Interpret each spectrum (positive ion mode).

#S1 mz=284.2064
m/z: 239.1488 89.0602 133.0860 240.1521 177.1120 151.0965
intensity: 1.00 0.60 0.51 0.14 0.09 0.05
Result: Losses from the precursor: C2H7N to 239.1488. Tentatively 3,6,9,12,15-Pentaoxaheptadecan-1-ol, CCOCCOCCOCCOCCOCCO (C12H26O6, [M+NH4]+). Likely class: Organooxygen compounds. RT = 62 s.
Structure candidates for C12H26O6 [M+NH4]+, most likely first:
  3,6,9,12,15-Pentaoxaheptadecan-1-ol, CCOCCOCCOCCOCCOCCO (55%)
  none of these (45%)

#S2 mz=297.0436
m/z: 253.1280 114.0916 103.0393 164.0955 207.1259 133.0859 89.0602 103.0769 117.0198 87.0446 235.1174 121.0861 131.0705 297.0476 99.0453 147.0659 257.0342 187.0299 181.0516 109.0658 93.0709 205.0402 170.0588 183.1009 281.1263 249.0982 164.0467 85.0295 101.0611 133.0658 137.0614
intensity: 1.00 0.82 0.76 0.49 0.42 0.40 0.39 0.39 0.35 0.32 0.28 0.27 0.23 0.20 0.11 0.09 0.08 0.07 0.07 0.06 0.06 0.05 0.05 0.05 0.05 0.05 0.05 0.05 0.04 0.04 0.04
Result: Fragments with one fitting formula: 103.0393 C4H7O3+, 89.0602 C4H9O2+, 87.0446 C4H7O2+. Commonly read as 89.0602 (polyethylene glycol unit), though other structures fit. No confident formula. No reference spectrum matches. RT = 64 s

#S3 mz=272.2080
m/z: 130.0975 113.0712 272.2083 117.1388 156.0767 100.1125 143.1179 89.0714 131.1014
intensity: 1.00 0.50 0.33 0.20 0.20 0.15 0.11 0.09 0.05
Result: Ion formula probably C12H26N5O2+. RT = 64 s

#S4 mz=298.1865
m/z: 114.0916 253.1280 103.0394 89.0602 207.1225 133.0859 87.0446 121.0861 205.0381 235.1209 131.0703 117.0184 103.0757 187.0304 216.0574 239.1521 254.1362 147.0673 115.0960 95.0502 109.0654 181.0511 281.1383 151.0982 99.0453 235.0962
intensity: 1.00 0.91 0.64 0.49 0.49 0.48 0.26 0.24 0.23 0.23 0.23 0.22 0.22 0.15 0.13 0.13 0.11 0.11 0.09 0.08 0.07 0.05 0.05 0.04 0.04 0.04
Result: Losses from the precursor: C3H9NO2 to 207.1225. Ion formula probably C12H28NO7+. This scan alone may not settle the call. RT = 64 s

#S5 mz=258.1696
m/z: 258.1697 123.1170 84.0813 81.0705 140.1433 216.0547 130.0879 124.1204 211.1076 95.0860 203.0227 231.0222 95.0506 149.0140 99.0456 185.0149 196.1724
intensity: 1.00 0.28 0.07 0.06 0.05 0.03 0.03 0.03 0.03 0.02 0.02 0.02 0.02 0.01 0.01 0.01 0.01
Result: C13H24NO4+; most likely C13H23NO4 as [M+H]+. No structure assigned. RT = 66 s.
Structure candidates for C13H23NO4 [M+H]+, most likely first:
  4-oxo-4-(2,2,6,6-tetramethylpiperidin-4-yl)oxybutanoic acid, CC1(C)CC(OC(=O)CCC(=O)O)CC(C)(C)N1 (18%)
  none of these (82%)

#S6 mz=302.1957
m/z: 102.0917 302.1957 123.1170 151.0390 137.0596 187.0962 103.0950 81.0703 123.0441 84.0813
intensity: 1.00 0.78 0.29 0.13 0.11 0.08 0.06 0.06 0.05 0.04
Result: Likely CC1(C)CC(OC(=O)CCC(=O)O)CC(C)(C)N1CCO (C15H27NO5, [M+H]+). RT = 66 s.
Structure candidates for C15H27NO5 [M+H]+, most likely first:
  CC1(C)CC(OC(=O)CCC(=O)O)CC(C)(C)N1CCO (71%)
  none of these (29%)

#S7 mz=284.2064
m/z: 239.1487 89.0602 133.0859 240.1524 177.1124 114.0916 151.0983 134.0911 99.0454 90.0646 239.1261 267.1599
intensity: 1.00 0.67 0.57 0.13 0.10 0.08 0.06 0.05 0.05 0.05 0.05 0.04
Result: Losses from the precursor: C2H7N to 239.1487. Tentatively 3,6,9,12,15-Pentaoxaheptadecan-1-ol, CCOCCOCCOCCOCCOCCO (C12H26O6, [M+NH4]+). Likely class: Organooxygen compounds. RT = 68 s.
Structure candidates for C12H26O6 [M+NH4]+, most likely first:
  3,6,9,12,15-Pentaoxaheptadecan-1-ol, CCOCCOCCOCCOCCOCCO (54%)
  none of these (46%)

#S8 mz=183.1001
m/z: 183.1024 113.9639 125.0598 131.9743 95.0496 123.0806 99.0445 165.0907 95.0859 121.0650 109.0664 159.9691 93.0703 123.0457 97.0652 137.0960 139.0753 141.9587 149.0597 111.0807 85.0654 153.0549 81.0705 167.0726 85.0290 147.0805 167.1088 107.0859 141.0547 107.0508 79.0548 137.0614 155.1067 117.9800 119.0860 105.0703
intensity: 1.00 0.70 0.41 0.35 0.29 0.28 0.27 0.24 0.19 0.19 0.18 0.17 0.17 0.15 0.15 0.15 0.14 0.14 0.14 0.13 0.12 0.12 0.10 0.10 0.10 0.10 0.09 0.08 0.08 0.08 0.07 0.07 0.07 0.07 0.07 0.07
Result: Losses from the precursor: H2O to 165.0907, CO to 155.1067, C3H6 to 141.0547, CH2O2 to 137.0960. Fragments with one fitting formula: 125.0598 C7H9O2+, 123.0806 C8H11O+, 99.0445 C5H7O2+, 95.0859 C7H11+, 95.0496 C6H7O+. No confident formula. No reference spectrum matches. RT = 68 s

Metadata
Listed for the study as a whole: Homo sapiens, environmental samples
Mass spectrometer: Orbitrap (Q-Exactive)
Preparation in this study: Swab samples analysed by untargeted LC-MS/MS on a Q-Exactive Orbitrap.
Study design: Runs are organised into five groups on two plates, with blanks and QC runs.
Material: swab
MassIVE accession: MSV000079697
